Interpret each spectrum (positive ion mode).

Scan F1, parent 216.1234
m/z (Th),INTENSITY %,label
216.1235,100,precursor
198.1124,45,C10H16NO3+ (H2O lost)
184.0979,42,C9H14NO3+ (CH4O lost)
88.0758,36,C4H10NO+
138.0918,26,C8H12NO+ (C2H6O3 lost)
139.0754,21,C8H11O2+ (C2H7NO2 lost)
166.0863,21,C9H12NO2+ (CH6O2 lost)
110.0684,16,
142.0865,16,C7H12NO2+ (C3H6O2 lost)
156.1022,15,C8H14NO2+ (C2H4O2 lost)
82.0736,13,
181.0863,13,C10H13O3+ (H2O + NH3 lost)
124.0757,13,C7H10NO+ (C3H8O3 lost)
109.0648,12,C7H9O+
99.0440,12,C5H7O2+
114.0550,12,C5H8NO2+
188.0931,11,
173.0817,7,C8H13O4+ (C2H5N lost)
98.0602,6,C5H8NO+
81.0702,6,C6H9+
184.0616,6,
199.0968,6,C10H15O4+ (NH3 lost)
138.0634,6,
141.0481,5,
101.0598,5,C5H9O2+
180.0746,5,
108.0806,5,C7H10N+
95.0493,5,C6H7O+
Call: Ion C10H18NO4+, likely [M+H]+ of C10H17NO4; structure open. Retention 3.1 min.

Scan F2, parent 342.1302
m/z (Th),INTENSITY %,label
113.0347,100,C4H5N2O2+
210.0877,65,C9H12N3O3+
150.0665,18,C7H8N3O+
95.0242,10,C4H3N2O+
122.0712,5,C6H8N3+
342.1255,5,
324.1067,4,
184.0738,3,
123.0797,3,
Call: Tentative composition C14H20N3O7+. Retention 2.8 min.

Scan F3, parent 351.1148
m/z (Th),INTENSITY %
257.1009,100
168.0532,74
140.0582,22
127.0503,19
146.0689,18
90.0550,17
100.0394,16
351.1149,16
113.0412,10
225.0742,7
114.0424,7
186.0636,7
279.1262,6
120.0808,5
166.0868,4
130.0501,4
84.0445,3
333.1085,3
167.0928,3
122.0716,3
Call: Fragments with one fitting formula: 127.0503 C5H7N2O2+, 100.0394 C4H6NO2+, 90.0550 C3H8NO2+. Retention 1.5 min.

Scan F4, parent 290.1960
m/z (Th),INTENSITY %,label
99.0442,100,C5H7O2+
129.0549,26,C6H9O3+
169.0861,18,
255.1223,16,
272.1646,8,
209.1171,6,C12H17O3+ (C2H11NO2 lost)
237.1132,6,
86.0967,6,C5H12N+
231.1230,5,C11H19O5+ (C3H9N lost)
138.0555,5,C7H8NO2+
113.0598,5,C6H9O2+
273.1291,5,
159.0654,5,C7H11O4+
109.0645,4,C7H9O+
272.1384,4,
256.9407,4,
187.0762,4,
245.1298,4,
241.0709,4,
83.0495,4,
151.0753,4,
146.1178,3,
117.0548,3,
195.0648,3,
153.0552,3,
237.0775,3,
95.0853,3,
273.0992,3,
Call: Tentative composition C14H28NO5+. Retention 3.5 min.

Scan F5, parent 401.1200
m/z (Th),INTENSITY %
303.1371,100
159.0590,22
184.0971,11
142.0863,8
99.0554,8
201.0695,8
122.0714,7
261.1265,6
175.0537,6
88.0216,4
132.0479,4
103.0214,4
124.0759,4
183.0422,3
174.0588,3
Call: Fragments with one fitting formula: 142.0863 C7H12NO2+, 122.0714 C6H8N3+, 99.0554 C4H7N2O+. Tentative formulas, best first: C17H25N2O5S2+ 0.23. Retention 2.6 min.

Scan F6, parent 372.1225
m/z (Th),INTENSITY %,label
372.1229,100,precursor
354.1123,35,C15H20N3O5S+ (H2O lost)
283.0748,17,C12H15N2O4S+ (C3H7NO2 lost)
239.0852,13,C11H15N2O2S+
294.0906,9,C13H16N3O3S+ (C2H6O3 lost)
211.0539,9,C9H11N2O2S+
255.0795,4,C11H15N2O3S+
179.0814,4,C9H11N2O2+
167.0816,1,
312.1000,1,
Call: Ion C15H22N3O6S+, likely [M+H]+ of C15H21N3O6S; structure open. Retention 2.6 min.

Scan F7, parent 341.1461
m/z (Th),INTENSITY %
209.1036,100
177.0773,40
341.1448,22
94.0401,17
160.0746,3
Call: Neutral losses: C5H8O4 to 209.1036. Tentative formulas, best first: C14H21N4O6+ 0.55. If right, neutral C14H20N4O6, [M+H]+. Under C14H21N4O6+: assigned ions: 209.1036 C9H13N4O2+, 177.0773 C8H9N4O+, 94.0401 C4H4N3+. Retention 2.4 min.

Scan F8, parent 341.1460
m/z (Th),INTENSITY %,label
209.1035,100,C9H13N4O2+
341.1474,50,precursor
134.0272,13,
163.0980,8,C8H11N4+
122.0715,7,C6H8N3+
88.0217,7,
213.1235,6,C10H17N2O3+
323.1343,4,C14H19N4O5+ (H2O lost)
Call: Tentative composition C14H21N4O6+. Retention 1.3 min.

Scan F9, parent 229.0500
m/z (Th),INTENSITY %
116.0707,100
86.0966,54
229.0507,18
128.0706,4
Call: Unknown. Retention 2.5 min.

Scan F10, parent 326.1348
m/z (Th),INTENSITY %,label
194.0927,100,C9H12N3O2+
326.1341,34,precursor
148.0871,13,C8H10N3+
Call: Tentative composition C14H20N3O6+. Retention 0.9 min.

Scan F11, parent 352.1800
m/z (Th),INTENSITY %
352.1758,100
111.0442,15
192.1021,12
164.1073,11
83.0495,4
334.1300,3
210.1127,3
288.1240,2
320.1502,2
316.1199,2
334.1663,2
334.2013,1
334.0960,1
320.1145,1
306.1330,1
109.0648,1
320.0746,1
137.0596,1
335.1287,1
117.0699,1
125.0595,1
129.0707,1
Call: Fragments with one fitting formula: 164.1073 C10H14NO+, 111.0442 C6H7O2+, 83.0495 C5H7O+. Retention 3.7 min.

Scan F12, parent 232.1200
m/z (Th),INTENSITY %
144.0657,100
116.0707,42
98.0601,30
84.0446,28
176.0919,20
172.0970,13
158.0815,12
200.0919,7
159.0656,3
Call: Fragments with one fitting formula: 172.0970 C8H14NO3+, 158.0815 C7H12NO3+, 144.0657 C6H10NO3+, 116.0707 C5H10NO2+, 98.0601 C5H8NO+, 84.0446 C4H6NO+. Commonly read as 84.0446 (glutamate or glutamine fragment), though other structures fit. Retention 3.7 min.

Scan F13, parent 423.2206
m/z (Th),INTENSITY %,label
423.2210,100,precursor
391.1948,73,C16H32NaO9+ (CH4O lost)
405.1222,7,
391.1514,4,
184.0741,4,
405.2101,4,C17H34NaO9+ (H2O lost)
387.1086,4,
359.1528,3,
313.1090,3,
323.1299,3,
259.1004,3,
331.1196,3,
95.0497,3,
229.0870,3,
391.1121,3,
285.1134,3,
122.0714,3,
143.0859,3,
99.0440,3,
269.0808,3,
119.0858,3,
213.1268,3,
243.1030,2,
225.1278,2,
405.1678,2,
175.0766,2,
299.0918,2,
406.1542,2,
Call: Ion C17H36NaO10+, likely [M+Na]+ of C17H36O10; structure open. This ion alone may not settle the call. Retention 3.8 min.

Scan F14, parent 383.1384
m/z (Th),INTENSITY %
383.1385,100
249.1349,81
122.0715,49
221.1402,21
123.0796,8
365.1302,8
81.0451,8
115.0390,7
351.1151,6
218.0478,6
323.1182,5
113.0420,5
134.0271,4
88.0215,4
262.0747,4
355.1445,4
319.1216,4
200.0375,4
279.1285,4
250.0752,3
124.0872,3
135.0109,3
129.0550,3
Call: Tentative formulas, best first: C16H23N4O5S+ 0.59. If right, neutral C16H22N4O5S, [M+H]+. Under C16H23N4O5S+: assigned ions: 355.1445 C15H23N4O4S+, 323.1182 C14H19N4O3S+, 319.1216 C15H19N4O2S+, 279.1285 C13H19N4OS+, 262.0747 C10H16NO5S+, 250.0752 C9H16NO5S+, 249.1349 C12H17N4O2+, 221.1402 C11H17N4O+, 218.0478 C8H12NO4S+, 200.0375 C8H10NO3S+, 134.0271 C4H8NO2S+, 124.0872 C6H10N3+, 122.0715 C6H8N3+, 115.0390 C5H7O3+, 113.0420 C6H9S+, 88.0215 C3H6NS+, 81.0451 C4H5N2+. Retention 2.7 min.

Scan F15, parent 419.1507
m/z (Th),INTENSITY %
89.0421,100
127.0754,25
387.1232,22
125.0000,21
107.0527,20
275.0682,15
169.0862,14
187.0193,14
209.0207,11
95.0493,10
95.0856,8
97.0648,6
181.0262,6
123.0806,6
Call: Fragments with one fitting formula: 169.0862 C9H13O3+, 127.0754 C7H11O2+, 123.0806 C8H11O+, 97.0648 C6H9O+, 95.0856 C7H11+, 95.0493 C6H7O+. Retention 3.2 min.

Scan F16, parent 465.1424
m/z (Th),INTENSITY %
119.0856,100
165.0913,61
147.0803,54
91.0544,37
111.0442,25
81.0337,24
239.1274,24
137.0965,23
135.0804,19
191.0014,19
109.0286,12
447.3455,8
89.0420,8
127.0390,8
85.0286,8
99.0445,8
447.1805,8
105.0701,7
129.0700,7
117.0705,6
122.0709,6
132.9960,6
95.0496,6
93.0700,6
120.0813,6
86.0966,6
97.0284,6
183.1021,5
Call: Tentative formulas, best first: C19H29O11S+ 0.89. If right, neutral C19H28O11S, [M+H]+. Under C19H29O11S+: assigned ions: 239.1274 C13H19O4+, 191.0014 C6H7O5S+, 183.1021 C10H15O3+, 165.0913 C10H13O2+, 147.0803 C10H11O+, 137.0965 C9H13O+, 135.0804 C9H11O+, 132.9960 C4H5O3S+, 129.0700 C10H9+, 127.0390 C6H7O3+, 119.0856 C9H11+, 117.0705 C9H9+, 111.0442 C6H7O2+, 109.0286 C6H5O2+, 105.0701 C8H9+, 99.0445 C5H7O2+, 97.0284 C5H5O2+, 95.0496 C6H7O+, 93.0700 C7H9+, 91.0544 C7H7+, 89.0420 C4H9S+, 85.0286 C4H5O2+, 81.0337 C5H5O+. Retention 3.8 min.

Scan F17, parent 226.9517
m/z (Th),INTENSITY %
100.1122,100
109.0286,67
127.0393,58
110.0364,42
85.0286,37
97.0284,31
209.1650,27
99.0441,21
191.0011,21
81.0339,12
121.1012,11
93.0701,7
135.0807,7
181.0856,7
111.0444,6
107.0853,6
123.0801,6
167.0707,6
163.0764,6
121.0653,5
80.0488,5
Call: Likely salt cluster ion: C3H3O6Na4+. A better scan would help confirm this. Retention 0.6 min.

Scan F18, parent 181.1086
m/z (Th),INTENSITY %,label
181.1086,100,precursor
122.0714,18,C6H8N3+ (C2H5NO lost)
139.0980,14,C6H11N4+ (C2H2O lost)
81.0450,9,C4H5N2+
135.0680,4,
163.1120,4,
125.0598,2,
121.1014,2,
140.0820,2,C6H10N3O+ (C2H3N lost)
122.0915,2,
135.0806,2,
121.0650,2,
107.0855,2,
111.9686,1,
95.0493,1,C6H7O+ (C2H6N4 lost)
93.0701,1,
163.0507,1,
163.0753,1,
164.0702,1,
163.0977,1,C8H11N4+ (H2O lost)
123.0806,1,
107.0491,1,
135.0440,1,
164.0824,1,C8H10N3O+ (NH3 lost)
153.1028,1,
83.0494,1,
163.0866,1,
79.0546,1,
Call: [M+H]+ of C8H12N4O; best candidate, uncertain: N-[(4-amino-2-methylpyrimidin-5-yl)methyl]acetamide, CC(=O)NCc1cnc(C)nc1N. Retention 0.9 min.
Chance of each structure for C8H12N4O [M+H]+: N-[(4-amino-2-methylpyrimidin-5-yl)methyl]acetamide, CC(=O)NCc1cnc(C)nc1N 61%; something else 39%

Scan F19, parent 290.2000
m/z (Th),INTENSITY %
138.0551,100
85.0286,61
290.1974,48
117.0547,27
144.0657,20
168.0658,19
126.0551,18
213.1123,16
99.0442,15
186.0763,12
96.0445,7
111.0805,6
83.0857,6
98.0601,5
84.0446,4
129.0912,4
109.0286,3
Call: Fragments with one fitting formula: 111.0805 C7H11O+, 98.0601 C5H8NO+, 85.0286 C4H5O2+, 83.0857 C6H11+. Retention 2.6 min.

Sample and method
Sample origin: Pseudo-nitzschia delicatissima
Mass spectrometer: Q-Exactive
Extract: unfiltered
Material: culture dissolved organic matter
Title: Pseudonitzschia Metabolomes
